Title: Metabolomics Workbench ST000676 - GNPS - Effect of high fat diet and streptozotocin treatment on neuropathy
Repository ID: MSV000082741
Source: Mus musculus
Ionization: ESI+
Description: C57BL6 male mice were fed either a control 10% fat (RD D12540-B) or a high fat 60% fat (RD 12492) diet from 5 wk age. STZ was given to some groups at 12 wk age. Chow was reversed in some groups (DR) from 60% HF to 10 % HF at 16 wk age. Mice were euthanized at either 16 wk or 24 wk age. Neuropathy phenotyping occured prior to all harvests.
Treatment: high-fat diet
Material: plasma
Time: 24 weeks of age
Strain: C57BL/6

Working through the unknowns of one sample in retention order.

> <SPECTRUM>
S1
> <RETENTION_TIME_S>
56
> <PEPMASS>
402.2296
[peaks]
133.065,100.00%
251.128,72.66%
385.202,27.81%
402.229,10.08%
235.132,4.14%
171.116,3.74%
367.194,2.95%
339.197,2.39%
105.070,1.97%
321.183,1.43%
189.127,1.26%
Best ion formula, uncertain: C23H32NO5+.
Peak assignments: m/z 402.229 precursor; m/z 385.202 C23H29O5+ (loss of NH3); m/z 251.128 C14H19O4+ (loss of C9H13NO); m/z 235.132 C14H19O3+ (loss of C9H13NO2); m/z 133.065 C9H9O+

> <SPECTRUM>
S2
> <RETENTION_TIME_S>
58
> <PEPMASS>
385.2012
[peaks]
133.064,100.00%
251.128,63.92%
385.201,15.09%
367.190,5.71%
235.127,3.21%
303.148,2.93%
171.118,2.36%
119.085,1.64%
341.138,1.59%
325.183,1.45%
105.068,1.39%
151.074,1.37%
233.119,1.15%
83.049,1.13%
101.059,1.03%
Ion C23H29O5+, likely [M+H]+ of C23H28O5; structure open.
Peak assignments: m/z 385.201 precursor; m/z 367.190 C23H27O4+ (loss of H2O); m/z 251.128 C14H19O4+ (loss of C9H10O); m/z 133.064 C9H9O+

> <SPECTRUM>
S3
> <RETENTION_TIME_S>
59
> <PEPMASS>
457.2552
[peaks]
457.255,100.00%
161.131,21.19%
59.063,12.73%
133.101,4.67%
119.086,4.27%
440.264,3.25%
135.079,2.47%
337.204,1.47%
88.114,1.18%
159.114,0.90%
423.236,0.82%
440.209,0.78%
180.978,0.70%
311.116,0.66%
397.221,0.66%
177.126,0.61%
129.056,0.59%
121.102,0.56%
Small ions: 133.101 C10H13+, 119.086 C9H11+, 88.114 C5H14N+. No confident formula. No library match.

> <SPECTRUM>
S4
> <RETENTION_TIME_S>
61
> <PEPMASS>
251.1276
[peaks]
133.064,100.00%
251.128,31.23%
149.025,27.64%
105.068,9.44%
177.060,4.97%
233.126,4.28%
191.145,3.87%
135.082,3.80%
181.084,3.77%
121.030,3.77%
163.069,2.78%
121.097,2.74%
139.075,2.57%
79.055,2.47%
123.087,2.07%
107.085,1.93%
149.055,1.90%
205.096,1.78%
Ion C14H19O4+, likely [M+H]+ of C14H18O4; structure open. This scan alone may not settle the call.
Ranked candidates for C14H18O4 [M+H]+: 14% 2-methylpropanoyloxymethyl 4-ethylbenzoate, CCc1ccc(C(=O)OCOC(=O)C(C)C)cc1; 86% other
Peak assignments: m/z 251.128 precursor; m/z 133.064 C9H9O+ (loss of C5H10O3); m/z 105.068 C8H9+ (loss of C6H10O4)

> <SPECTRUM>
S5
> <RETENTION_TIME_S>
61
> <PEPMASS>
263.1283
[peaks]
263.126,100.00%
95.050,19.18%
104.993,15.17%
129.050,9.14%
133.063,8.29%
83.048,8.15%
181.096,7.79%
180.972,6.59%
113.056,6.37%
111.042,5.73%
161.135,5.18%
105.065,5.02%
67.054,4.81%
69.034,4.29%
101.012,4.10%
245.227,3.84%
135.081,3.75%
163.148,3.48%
Best ion formula, uncertain: C15H19O4+.

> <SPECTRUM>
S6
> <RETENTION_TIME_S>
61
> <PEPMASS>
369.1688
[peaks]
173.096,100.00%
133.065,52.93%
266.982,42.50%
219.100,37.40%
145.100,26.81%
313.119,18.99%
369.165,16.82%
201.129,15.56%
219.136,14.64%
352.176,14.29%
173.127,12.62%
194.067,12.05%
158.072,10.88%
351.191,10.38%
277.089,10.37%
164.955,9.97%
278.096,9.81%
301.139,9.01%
Best ion formula, uncertain: C20H26NaO5+. This scan alone may not settle the call.
Peak assignments: m/z 369.165 precursor; m/z 301.139 C16H22NaO4+ (loss of C4H4O); m/z 173.096 C12H13O+ (loss of C8H13NaO4); m/z 145.100 C11H13+; m/z 133.065 C9H9O+

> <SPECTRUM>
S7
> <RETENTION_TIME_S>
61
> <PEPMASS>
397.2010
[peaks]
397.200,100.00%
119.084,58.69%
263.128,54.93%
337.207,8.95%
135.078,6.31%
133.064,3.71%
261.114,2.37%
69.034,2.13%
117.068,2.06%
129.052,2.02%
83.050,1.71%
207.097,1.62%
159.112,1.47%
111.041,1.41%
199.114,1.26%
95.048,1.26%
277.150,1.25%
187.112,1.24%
Ion formula C24H29O5+; adduct and structure open.
Ranked candidates for C24H30O6 [M+H-H2O]+: 21% Dimethyldibenzylidene sorbitol, Cc1ccc(C2OC3COC(c4ccc(C)c(C)c4)OC3C(C(O)CO)O2)cc1C; 4% Cc1ccc(C)c(C2OC3COC(c4cc(C)ccc4C)OC3C(C(O)CO)O2)c1; 75% other
Peak assignments: m/z 397.200 precursor; m/z 263.128 C15H19O4+ (loss of C9H10O); m/z 261.114 C15H17O4+ (loss of C9H12O); m/z 133.064 C9H9O+; m/z 119.084 C9H11+

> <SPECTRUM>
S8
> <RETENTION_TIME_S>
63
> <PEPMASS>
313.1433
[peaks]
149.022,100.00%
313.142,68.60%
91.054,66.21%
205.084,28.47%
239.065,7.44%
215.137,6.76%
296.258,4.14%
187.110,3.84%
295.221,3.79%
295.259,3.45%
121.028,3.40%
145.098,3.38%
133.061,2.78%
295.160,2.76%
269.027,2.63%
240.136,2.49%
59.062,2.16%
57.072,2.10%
Likely Benzyl butyl phthalate, CCCCOC(=O)c1ccccc1C(=O)OCc1ccccc1 or a close isomer (C19H20O4, [M+H]+). Likely class: Benzene and substituted derivatives.
Ranked candidates for C19H20O4 [M+H]+: 71% Benzyl butyl phthalate, CCCCOC(=O)c1ccccc1C(=O)OCc1ccccc1; 29% other
Peak assignments: m/z 313.142 precursor; m/z 205.084 C12H13O3+ (loss of C7H8O); m/z 149.022 C8H5O3+ (loss of C11H16O); m/z 91.054 C7H7+

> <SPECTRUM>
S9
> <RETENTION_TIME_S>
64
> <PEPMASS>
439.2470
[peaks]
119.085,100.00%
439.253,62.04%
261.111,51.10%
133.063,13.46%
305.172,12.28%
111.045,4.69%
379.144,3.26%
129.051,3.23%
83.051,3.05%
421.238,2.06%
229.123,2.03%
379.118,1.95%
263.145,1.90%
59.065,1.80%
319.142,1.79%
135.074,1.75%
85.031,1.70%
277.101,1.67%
Best ion formula, uncertain: C27H35O5+.
Peak assignments: m/z 305.172 C18H25O4+ (loss of C9H10O); m/z 261.111 C15H17O4+ (loss of C12H18O); m/z 119.085 C9H11+; m/z 111.045 C6H7O2+

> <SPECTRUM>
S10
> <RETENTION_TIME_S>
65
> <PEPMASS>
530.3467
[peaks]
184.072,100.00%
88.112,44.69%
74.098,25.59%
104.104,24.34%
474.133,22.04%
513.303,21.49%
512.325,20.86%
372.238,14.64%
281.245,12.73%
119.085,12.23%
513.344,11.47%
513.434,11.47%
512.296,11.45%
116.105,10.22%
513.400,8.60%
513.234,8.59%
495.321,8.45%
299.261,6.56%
Small ions: 88.112 C5H14N+. Tentative formulas, best first: C31H48NO6+, score 0.10. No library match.

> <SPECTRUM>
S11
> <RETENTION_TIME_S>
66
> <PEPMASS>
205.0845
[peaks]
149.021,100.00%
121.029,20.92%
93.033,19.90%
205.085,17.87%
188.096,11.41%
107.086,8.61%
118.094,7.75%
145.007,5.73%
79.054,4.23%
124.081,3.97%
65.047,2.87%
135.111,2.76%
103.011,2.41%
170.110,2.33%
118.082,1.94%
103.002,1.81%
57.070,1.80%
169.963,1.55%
Ion formula C12H13O3+; adduct and structure open. This scan alone may not settle the call. Much of the strong signal is not assigned to this ion.

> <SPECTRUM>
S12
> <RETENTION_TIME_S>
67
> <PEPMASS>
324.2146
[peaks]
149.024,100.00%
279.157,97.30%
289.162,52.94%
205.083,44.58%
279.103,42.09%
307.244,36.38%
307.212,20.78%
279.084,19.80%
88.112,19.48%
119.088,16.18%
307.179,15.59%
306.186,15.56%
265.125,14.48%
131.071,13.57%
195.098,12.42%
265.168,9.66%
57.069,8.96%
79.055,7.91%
Best ion formula, uncertain: C18H30NO4+. This scan alone may not settle the call.

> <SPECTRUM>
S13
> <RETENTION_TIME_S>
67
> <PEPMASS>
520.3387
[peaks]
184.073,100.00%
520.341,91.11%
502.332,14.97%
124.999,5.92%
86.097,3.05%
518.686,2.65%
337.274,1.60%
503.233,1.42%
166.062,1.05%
Ion C26H51NO7P+, likely [M+H]+ of C26H50NO7P; structure open. Likely class: Glycerophospholipids.
Peak assignments: m/z 520.341 precursor; m/z 502.332 C26H49NO6P+ (loss of H2O); m/z 184.073 C5H15NO4P+; m/z 124.999 C2H6O4P+

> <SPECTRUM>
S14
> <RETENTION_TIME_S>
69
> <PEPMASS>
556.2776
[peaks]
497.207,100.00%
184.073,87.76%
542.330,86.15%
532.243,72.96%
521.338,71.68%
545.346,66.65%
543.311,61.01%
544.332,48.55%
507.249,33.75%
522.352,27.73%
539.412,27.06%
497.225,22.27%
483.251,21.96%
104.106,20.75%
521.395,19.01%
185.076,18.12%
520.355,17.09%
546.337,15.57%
Best ion formula, uncertain: C24H49KNNaO7P+. Another ion of the same compound would help confirm this.

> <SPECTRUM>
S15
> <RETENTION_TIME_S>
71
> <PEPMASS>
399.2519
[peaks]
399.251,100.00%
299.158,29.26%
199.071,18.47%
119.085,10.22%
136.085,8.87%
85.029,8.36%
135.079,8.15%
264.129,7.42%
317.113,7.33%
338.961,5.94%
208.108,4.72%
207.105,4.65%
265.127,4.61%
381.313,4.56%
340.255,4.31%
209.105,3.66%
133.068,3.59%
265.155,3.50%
[M+H]+ of C18H39O7P; best candidate, uncertain: Tri(butoxyethyl)phosphate, CCCCOCCOP(=O)(OCCOCCCC)OCCOCCCC. Likely class: Organic phosphoric acids and derivatives.
Ranked candidates for C18H39O7P [M+H]+: 62% Tri(butoxyethyl)phosphate, CCCCOCCOP(=O)(OCCOCCCC)OCCOCCCC; 5% tris[1-(2-methylpropoxy)ethyl] phosphate, CC(C)COC(C)OP(=O)(OC(C)OCC(C)C)OC(C)OCC(C)C; 33% other
Peak assignments: m/z 399.251 precursor; m/z 299.158 C12H28O6P+ (loss of C6H12O); m/z 265.155 C12H26O4P+ (loss of C6H14O3); m/z 199.071 C6H16O5P+; m/z 135.079 C9H11O+; m/z 119.085 C9H11+; m/z 85.029 C4H5O2+

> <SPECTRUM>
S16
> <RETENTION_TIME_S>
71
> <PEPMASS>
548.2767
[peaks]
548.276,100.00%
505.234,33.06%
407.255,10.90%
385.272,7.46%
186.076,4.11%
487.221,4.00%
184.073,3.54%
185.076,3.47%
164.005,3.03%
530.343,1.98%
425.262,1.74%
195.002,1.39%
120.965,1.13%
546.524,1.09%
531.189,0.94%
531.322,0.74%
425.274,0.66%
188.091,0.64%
Best ion formula, uncertain: C27H44NNaO7P+. Likely class: Glycerophospholipids.
Peak assignments: m/z 548.276 precursor; m/z 505.234 C25H39NaO7P+ (loss of C2H5N); m/z 487.221 C25H37NaO6P+ (loss of C2H7NO); m/z 195.002 C3H9NaO6P+; m/z 186.076 C8H12NO4+

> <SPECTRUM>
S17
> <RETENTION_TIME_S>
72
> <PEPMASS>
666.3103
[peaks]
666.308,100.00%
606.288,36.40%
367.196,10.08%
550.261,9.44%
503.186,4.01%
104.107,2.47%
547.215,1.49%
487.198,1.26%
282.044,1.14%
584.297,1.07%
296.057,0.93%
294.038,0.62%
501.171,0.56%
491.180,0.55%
Mass differences fit C2H4O2 to 606.288. Small ions: 104.107 C5H14NO+. Tentative formulas, best first: C40H44NO8+, score 0.11. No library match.

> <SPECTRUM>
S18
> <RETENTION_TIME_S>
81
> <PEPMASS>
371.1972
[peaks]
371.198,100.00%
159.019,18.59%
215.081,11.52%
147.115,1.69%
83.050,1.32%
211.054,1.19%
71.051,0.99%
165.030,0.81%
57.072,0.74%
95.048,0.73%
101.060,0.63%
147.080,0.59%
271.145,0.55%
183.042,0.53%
Reads as metal adduct ion.

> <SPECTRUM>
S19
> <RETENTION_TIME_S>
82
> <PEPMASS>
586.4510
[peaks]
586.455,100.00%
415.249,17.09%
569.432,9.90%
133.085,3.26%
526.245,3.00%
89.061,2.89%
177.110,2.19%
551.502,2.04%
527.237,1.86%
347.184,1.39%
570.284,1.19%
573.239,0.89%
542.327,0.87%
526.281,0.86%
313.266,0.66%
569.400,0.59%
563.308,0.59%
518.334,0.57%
Ion C29H64NO10+, likely [M+NH4]+ of C29H60O10; structure open. Likely class: Organooxygen compounds. This scan alone may not settle the call.
Ranked candidates for C29H60O10 [M+NH4]+: 48% CCCCCCCCCCCOCCOCCOCCOCCOCCOCCOCCOCCOCCO; 52% other
Peak assignments: m/z 586.455 precursor; m/z 415.249 C18H39O10+ (loss of C11H25N); m/z 177.110 C8H17O4+; m/z 133.085 C6H13O3+; m/z 89.061 C4H9O2+

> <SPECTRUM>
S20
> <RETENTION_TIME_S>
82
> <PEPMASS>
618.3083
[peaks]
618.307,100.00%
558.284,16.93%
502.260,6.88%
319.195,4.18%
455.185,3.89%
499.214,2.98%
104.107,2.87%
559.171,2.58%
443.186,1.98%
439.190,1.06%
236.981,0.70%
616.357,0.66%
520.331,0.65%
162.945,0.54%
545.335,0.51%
Mass differences fit C2H4O2 to 558.284. Small ions: 104.107 C5H14NO+. No confident formula. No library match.

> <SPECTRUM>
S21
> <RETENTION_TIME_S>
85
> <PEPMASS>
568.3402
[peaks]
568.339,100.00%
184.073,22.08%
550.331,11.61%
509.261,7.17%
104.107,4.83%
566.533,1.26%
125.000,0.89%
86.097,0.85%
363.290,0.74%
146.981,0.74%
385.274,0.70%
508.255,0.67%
Probably LPC 22:6, C30H50NO7P, as [M+H]+.
Peak assignments: m/z 568.339 precursor; m/z 550.331 C30H49NO6P+ (loss of H2O); m/z 509.261 C27H42O7P+ (loss of C3H9N); m/z 184.073 C5H15NO4P+; m/z 125.000 C2H6O4P+; m/z 104.107 C5H14NO+

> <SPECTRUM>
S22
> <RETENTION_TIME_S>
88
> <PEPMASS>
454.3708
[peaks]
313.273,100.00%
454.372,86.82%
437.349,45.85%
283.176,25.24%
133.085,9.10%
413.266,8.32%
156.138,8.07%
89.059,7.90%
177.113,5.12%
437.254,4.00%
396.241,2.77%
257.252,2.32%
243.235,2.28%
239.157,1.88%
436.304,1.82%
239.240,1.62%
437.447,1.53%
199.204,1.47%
Best ion formula, uncertain: C23H52NO7+. This scan alone may not settle the call.

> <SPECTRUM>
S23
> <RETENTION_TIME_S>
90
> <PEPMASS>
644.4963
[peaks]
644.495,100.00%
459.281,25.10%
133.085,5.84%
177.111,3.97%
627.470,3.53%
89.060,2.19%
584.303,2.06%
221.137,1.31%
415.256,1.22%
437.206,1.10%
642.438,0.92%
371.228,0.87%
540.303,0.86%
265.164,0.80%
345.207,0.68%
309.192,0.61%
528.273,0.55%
Tentatively CCCCCCCCCCCCOCCOCCOCCOCCOCCOCCOCCOCCOCCOCCO or a related isomer (C32H66O11, [M+NH4]+). Likely class: Organooxygen compounds.
Ranked candidates for C32H66O11 [M+NH4]+: 35% CCCCCCCCCCCCOCCOCCOCCOCCOCCOCCOCCOCCOCCOCCO; 3% CCCCCCCCCCC(C)OCCOCCOCCOCCOCCOCCOCCOCCOCCOCCO (in silico); 62% other
Peak assignments: m/z 644.495 precursor; m/z 627.470 C32H67O11+ (loss of NH3); m/z 459.281 C20H43O11+ (loss of C12H27N); m/z 415.256 C18H39O10+; m/z 221.137 C10H21O5+; m/z 177.111 C8H17O4+; m/z 133.085 C6H13O3+; m/z 89.060 C4H9O2+

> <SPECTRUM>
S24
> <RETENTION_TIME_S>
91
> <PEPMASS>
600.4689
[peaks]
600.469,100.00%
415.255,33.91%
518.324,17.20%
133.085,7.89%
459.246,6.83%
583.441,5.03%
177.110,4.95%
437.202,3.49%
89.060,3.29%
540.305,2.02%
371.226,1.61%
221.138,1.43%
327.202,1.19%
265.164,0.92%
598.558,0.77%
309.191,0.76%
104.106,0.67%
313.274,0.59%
Tentatively Polidocanol, CCCCCCCCCCCCOCCOCCOCCOCCOCCOCCOCCOCCOCCO or a related isomer (C30H62O10, [M+NH4]+). Likely class: Organooxygen compounds.
Ranked candidates for C30H62O10 [M+NH4]+: 66% Polidocanol, CCCCCCCCCCCCOCCOCCOCCOCCOCCOCCOCCOCCOCCO; 3% CCCCCCCCCCC(C)OCCOCCOCCOCCOCCOCCOCCOCCOCCO (in silico); 31% other
Peak assignments: m/z 600.469 precursor; m/z 583.441 C30H63O10+ (loss of NH3); m/z 415.255 C18H39O10+ (loss of C12H27N); m/z 371.226 C16H35O9+; m/z 221.138 C10H21O5+; m/z 177.110 C8H17O4+; m/z 133.085 C6H13O3+; m/z 89.060 C4H9O2+

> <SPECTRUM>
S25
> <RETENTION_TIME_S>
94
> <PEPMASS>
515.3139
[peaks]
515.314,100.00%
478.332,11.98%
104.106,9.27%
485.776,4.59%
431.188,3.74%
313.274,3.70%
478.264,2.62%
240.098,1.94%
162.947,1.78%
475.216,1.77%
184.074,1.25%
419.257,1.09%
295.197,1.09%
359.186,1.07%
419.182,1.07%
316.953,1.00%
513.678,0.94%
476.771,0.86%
Small ions: 104.106 C5H14NO+. No confident formula. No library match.
